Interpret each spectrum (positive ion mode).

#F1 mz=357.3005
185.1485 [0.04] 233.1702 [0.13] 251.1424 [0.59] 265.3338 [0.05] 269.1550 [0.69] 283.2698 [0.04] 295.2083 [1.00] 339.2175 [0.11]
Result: Ion formula probably C21H41O4+. A better scan would help confirm this. Some main peaks are unassigned, so the spectrum may be mixed. Elutes at 9.9 min.

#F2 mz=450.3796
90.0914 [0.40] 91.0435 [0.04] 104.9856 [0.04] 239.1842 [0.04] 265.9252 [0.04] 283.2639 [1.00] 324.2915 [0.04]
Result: Ion formula probably C24H52NO6+. Some main peaks are unassigned, so the spectrum may be mixed. Elutes at 10.0 min.

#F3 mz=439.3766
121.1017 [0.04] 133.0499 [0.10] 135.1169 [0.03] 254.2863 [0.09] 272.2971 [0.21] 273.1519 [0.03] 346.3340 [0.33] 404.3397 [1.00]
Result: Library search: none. No confident formula. Precursor loses H2O + NH3 to 404.3397. Small ions: 133.0499 C5H9O4+. Elutes at 10.0 min.

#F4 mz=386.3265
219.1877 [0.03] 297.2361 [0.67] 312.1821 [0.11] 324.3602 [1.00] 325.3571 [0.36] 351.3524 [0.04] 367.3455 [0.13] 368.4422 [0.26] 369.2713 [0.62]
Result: Ion formula probably C22H44NO4+. A better scan would help confirm this. Some main peaks are unassigned, so the spectrum may be mixed. Elutes at 10.0 min.

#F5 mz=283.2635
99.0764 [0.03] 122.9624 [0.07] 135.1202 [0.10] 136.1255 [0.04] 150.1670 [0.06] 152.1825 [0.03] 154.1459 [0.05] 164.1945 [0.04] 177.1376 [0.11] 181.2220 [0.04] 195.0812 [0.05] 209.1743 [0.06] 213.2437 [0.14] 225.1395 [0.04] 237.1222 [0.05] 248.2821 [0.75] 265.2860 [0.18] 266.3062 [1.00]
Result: Ion formula probably C18H35O2+. Some main peaks are unassigned, so the spectrum may be mixed. Elutes at 10.1 min.

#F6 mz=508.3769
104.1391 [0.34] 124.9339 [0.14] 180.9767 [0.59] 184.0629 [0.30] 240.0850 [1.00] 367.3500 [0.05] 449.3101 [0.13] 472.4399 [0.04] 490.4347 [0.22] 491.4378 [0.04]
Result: Ion formula probably C26H55NO6P+. Elutes at 10.1 min.

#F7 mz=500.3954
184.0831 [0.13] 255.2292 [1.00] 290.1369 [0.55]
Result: Ion formula probably C28H54NO6+. A better scan would help confirm this. Some main peaks are unassigned, so the spectrum may be mixed. Elutes at 10.2 min.

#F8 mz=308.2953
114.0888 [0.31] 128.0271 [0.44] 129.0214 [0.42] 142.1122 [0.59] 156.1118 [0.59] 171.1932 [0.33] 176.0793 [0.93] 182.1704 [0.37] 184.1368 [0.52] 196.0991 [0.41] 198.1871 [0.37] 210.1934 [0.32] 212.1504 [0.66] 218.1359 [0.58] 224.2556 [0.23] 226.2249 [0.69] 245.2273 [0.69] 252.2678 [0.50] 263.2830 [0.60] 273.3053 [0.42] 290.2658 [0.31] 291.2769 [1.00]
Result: Ion formula probably C20H38NO+. Some main peaks are unassigned, so the spectrum may be mixed. Elutes at 10.2 min.

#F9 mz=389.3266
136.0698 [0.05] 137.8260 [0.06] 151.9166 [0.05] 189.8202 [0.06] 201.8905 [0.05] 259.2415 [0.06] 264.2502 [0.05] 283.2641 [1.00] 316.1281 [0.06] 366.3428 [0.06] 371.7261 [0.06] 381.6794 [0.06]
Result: Ion C22H45O5+, likely [M+H]+ of C22H44O5; structure open. Elutes at 10.3 min.
Possible structures for C22H44O5 [M+H]+ (probability): 2-[2-(2-hydroxyethoxy)ethoxy]ethyl hexadecanoate, CCCCCCCCCCCCCCCC(=O)OCCOCCOCCO, p=39%; none of these, p=61%

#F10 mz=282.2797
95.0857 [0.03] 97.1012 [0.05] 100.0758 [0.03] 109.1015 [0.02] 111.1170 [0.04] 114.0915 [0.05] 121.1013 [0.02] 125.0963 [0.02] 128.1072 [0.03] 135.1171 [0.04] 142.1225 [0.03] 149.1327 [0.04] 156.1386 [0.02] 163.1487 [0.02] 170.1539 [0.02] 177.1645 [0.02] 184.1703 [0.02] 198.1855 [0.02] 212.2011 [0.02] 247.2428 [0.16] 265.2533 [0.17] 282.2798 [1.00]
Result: Tentatively the lipid FA 18:1 amide (C18H35NO, [M+H]+). Elutes at 10.3 min.

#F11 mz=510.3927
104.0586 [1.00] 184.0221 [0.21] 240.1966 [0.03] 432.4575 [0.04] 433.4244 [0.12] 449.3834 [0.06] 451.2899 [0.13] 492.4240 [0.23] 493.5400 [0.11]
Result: Ion formula probably C26H57NO6P+. Elutes at 10.3 min.

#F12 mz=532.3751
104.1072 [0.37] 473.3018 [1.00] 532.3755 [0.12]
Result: Tentatively the lipid PC O-18:0 (C26H56NO6P, [M+Na]+). A better scan would help confirm this. Elutes at 10.4 min.

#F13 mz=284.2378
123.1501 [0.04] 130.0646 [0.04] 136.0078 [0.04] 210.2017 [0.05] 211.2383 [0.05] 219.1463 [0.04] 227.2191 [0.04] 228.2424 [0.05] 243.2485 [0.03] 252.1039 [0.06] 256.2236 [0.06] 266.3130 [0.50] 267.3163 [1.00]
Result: Ion formula probably C20H30N+. A better scan would help confirm this. Some main peaks are unassigned, so the spectrum may be mixed. Elutes at 10.5 min.

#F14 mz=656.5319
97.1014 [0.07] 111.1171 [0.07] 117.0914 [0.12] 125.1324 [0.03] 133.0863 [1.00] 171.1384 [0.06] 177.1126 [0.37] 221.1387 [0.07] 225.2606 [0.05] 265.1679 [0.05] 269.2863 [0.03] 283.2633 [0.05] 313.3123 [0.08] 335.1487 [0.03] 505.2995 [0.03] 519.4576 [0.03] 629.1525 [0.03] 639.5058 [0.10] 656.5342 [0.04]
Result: Main product ions: 639.5058 C34H71O10+, 117.0914 C6H13O2+. [M+NH4]+ of C34H70O10; a weak lead is CCCCCCCCCCCCCCCCOCCOCCOCCOCCOCCOCCOCCOCCOCCO or something close to it. Elutes at 10.5 min.
Possible structures for C34H70O10 [M+NH4]+ (probability): CCCCCCCCCCCCCCCCOCCOCCOCCOCCOCCOCCOCCOCCOCCO, p=60%; none of these, p=40%

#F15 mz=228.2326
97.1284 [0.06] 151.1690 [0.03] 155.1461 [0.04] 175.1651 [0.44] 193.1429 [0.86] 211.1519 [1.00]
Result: Ion formula probably C14H30NO+. A better scan would help confirm this. Some main peaks are unassigned, so the spectrum may be mixed. Elutes at 10.5 min.

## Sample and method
Organism: Homo sapiens
Instrument: LTQ Orbitrap Velos
Study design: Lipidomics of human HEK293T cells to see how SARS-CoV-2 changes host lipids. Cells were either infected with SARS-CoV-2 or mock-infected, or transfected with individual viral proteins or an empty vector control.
Strain: HEK293T-ACE2
Treatment: mock infection
Material: cells
Data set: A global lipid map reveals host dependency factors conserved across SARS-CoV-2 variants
